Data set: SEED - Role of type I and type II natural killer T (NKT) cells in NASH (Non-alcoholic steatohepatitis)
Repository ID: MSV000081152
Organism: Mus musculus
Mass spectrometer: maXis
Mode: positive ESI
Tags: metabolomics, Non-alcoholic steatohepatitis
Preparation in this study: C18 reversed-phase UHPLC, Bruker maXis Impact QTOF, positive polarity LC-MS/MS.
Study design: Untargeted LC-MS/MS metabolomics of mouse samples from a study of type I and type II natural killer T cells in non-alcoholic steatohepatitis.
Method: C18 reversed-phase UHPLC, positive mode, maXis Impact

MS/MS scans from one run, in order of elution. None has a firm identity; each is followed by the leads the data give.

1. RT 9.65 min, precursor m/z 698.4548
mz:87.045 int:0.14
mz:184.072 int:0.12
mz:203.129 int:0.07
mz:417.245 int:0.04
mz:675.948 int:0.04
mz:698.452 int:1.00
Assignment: Likely siloxane background ion. A better scan would help confirm this. (p = 0.93)

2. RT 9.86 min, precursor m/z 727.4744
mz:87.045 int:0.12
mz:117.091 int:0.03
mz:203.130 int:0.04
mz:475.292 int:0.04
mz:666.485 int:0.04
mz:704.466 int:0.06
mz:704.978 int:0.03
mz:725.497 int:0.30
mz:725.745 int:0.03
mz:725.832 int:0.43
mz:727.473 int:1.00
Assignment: By mass alone: 117.091 C6H13O2+, 87.045 C4H7O2+.

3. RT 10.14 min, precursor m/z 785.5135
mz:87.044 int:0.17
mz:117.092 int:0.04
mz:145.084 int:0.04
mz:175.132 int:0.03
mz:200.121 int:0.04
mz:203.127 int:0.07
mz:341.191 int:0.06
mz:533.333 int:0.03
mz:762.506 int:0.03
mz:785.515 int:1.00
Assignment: By mass alone: 117.092 C6H13O2+, 87.044 C4H7O2+.

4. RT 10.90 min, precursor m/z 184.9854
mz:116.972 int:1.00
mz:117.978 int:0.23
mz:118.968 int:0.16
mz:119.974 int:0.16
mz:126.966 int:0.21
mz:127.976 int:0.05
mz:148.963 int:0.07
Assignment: Likely inorganic or metal-containing ion. (p = 0.80)

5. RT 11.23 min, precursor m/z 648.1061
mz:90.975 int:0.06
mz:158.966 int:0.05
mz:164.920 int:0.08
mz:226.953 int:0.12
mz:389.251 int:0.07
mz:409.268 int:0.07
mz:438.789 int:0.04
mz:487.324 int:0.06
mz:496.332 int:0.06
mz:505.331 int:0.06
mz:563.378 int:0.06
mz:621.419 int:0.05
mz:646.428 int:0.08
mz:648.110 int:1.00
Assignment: Likely inorganic or metal-containing ion. A better scan would help confirm this. (p = 0.78)

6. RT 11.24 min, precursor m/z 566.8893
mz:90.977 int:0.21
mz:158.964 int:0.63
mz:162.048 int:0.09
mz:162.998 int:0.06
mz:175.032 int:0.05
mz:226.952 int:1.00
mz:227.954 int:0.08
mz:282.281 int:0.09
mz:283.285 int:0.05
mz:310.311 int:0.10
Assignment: Likely salt cluster ion: C8O8F12Na5+. (p = 0.82)

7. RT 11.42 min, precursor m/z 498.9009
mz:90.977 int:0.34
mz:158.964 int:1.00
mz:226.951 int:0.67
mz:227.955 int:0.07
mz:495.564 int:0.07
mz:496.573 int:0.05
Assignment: Likely salt cluster ion: C7H3O10F6Na6+. (p = 0.96)

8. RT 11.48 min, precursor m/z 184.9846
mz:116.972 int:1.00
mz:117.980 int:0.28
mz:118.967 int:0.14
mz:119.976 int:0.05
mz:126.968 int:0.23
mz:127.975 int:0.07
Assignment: Likely inorganic or metal-containing ion. (p = 0.80)
